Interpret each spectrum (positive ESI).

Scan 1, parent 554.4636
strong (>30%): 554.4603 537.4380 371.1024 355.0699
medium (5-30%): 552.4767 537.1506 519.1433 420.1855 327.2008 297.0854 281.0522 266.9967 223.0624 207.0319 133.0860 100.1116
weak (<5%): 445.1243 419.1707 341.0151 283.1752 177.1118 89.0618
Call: Losses from the precursor: NH3 to 537.4380. Fragments with one fitting formula: 100.1116 C6H14N+. tR 170 s.

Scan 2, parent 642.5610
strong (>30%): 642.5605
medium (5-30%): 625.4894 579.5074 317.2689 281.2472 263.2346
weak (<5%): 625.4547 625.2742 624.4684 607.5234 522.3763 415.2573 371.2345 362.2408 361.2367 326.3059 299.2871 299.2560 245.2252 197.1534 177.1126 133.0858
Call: Losses from the precursor: H2O + NH3 to 607.5234. tR 171 s.

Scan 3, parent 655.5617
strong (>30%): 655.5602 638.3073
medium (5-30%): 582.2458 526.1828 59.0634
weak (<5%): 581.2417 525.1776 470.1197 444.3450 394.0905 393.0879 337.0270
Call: Tentative composition C38H75N2O6+. Another ion of the same compound would help confirm this. tR 171 s.

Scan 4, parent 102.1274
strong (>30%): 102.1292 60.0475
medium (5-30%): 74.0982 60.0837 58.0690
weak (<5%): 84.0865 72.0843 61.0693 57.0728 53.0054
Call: Tentative composition C6H16N+. tR 172 s.

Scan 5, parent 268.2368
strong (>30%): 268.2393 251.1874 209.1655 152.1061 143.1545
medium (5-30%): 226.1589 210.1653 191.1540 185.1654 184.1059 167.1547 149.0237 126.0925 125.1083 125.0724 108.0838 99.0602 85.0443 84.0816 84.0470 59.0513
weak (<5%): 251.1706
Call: Fragments with one fitting formula: 167.1547 C10H19N2+, 143.1545 C8H19N2+. tR 172 s.

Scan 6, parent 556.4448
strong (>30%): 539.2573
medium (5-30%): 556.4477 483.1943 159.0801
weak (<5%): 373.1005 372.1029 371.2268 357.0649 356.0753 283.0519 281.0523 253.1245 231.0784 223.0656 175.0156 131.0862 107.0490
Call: Tentative composition C28H62NO9+. Some main peaks are unassigned, so the spectrum may be mixed. tR 173 s.

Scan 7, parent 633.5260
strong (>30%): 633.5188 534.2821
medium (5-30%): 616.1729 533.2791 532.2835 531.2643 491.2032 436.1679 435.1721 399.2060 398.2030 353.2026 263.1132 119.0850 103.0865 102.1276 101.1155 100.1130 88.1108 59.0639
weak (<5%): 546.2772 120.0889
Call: Fragments with one fitting formula: 119.0850 C9H11+, 103.0865 C4H11N2O+, 102.1276 C6H16N+, 100.1130 C6H14N+. tR 174 s.

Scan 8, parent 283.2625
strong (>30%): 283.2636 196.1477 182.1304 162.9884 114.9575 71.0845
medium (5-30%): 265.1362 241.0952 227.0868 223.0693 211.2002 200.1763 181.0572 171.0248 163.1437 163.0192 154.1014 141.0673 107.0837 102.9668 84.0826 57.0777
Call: Not annotated. tR 174 s.

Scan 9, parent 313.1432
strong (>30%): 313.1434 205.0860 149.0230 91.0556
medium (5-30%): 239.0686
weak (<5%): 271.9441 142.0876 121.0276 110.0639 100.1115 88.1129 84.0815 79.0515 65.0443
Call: [M+H]+ of C19H20O4; probably Benzyl butyl phthalate, CCCCOC(=O)c1ccccc1C(=O)OCc1ccccc1 or a near isomer. Class: Benzene and substituted derivatives. This scan alone may not settle the call. tR 175 s.
Peak assignments: 149.0230 C8H5O3+; 205.0860 C12H13O3+; 313.1434 C19H21O4+ (precursor)
Structure candidates for C19H20O4 [M+H]+, most likely first: Benzyl butyl phthalate, CCCCOC(=O)c1ccccc1C(=O)OCc1ccccc1, p=79%; other, p=21%

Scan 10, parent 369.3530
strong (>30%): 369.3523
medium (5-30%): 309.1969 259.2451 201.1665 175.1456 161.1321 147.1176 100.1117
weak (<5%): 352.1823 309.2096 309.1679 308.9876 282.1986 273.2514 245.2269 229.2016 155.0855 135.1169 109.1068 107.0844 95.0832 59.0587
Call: Tentative composition C27H45+. Possibly formed in the source. tR 175 s.

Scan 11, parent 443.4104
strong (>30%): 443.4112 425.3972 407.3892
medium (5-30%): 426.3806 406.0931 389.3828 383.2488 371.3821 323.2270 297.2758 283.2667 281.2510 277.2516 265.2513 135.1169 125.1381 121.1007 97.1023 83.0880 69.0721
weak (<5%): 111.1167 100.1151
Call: Composition C27H55O4+; not identified further. This scan alone may not settle the call. tR 175 s.

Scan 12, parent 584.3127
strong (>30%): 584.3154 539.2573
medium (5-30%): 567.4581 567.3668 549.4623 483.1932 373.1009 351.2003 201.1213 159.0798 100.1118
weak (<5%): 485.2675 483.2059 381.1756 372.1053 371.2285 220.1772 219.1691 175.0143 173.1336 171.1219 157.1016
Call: Losses from the precursor: C2H7N to 539.2573. Fragments with one fitting formula: 173.1336 C13H17+, 157.1016 C12H13+, 100.1118 C6H14N+. tR 176 s.

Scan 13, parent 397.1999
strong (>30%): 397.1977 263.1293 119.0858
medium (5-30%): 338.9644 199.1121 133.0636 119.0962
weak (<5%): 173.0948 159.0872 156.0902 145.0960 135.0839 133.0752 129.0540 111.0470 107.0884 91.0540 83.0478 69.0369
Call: Fragments with one fitting formula: 119.0858 C9H11+, 91.0540 C7H7+. tR 177 s.

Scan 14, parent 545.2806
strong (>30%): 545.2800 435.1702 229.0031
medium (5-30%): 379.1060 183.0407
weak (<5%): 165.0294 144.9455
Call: Tentative formulas, best first: C28H41N4O5S+, score 0.10. tR 180 s.

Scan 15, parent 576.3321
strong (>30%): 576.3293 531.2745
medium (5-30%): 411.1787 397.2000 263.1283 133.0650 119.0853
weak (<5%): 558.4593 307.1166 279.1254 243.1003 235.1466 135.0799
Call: Losses from the precursor: C2H7N to 531.2745. Tentative formulas, best first: C35H46NO6+, score 0.53; C28H51NO9P+, score 0.25. Under C35H46NO6+: fragment formulas: 531.2745 C33H39O6+, 411.1787 C24H27O6+, 397.2000 C24H29O5+, 263.1283 C15H19O4+, 133.0650 C9H9O+, 119.0853 C9H11+. tR 180 s.

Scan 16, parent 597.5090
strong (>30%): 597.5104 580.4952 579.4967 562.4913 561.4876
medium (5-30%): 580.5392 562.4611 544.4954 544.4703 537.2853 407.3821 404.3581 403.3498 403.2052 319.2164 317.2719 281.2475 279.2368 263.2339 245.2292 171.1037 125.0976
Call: Tentative composition C36H69O6+. This scan alone may not settle the call. tR 181 s.

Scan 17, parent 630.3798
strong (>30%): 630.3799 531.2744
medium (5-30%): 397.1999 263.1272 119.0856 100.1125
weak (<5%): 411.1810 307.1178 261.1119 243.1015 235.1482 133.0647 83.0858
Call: Fragments with one fitting formula: 119.0856 C9H11+, 100.1125 C6H14N+. Tentative formulas, best first: C39H52NO6+, score 0.49. tR 181 s.

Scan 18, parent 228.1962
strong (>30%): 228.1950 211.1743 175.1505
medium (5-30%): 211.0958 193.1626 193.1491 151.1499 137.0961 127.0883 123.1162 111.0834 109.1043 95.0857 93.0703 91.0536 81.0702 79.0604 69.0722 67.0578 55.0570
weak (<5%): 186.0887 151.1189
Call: Composition C13H26NO2+; not identified further. This scan alone may not settle the call. tR 182 s.

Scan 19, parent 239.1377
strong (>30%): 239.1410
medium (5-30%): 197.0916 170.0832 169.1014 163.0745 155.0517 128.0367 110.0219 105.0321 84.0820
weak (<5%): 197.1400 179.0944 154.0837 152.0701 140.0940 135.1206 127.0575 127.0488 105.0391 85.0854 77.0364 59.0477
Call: Losses from the precursor: C3H6 to 197.0916. tR 182 s.

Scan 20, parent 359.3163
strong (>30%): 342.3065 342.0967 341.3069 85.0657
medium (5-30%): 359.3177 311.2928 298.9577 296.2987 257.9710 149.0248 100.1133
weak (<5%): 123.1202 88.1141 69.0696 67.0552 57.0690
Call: Tentative composition C21H43O4+. tR 183 s.

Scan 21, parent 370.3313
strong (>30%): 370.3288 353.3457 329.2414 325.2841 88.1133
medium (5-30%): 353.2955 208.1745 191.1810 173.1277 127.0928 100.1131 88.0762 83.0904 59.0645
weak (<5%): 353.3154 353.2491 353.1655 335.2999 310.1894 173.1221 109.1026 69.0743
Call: Fragments with one fitting formula: 100.1131 C6H14N+, 88.0762 C4H10NO+. tR 183 s.

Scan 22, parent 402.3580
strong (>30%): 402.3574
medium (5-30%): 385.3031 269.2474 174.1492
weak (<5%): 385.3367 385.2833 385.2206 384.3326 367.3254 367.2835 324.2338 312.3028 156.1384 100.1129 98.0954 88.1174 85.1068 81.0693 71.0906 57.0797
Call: Tentative composition C23H48NO4+. This scan alone may not settle the call. tR 183 s.
Peak assignments: 81.0693 C6H9+; 100.1129 C6H14N+; 156.1384 C9H18NO+; 174.1492 C9H20NO2+; 269.2474 C17H33O2+; 402.3574 C23H48NO4+ (precursor)

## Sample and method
Run type: pooled QC
Method: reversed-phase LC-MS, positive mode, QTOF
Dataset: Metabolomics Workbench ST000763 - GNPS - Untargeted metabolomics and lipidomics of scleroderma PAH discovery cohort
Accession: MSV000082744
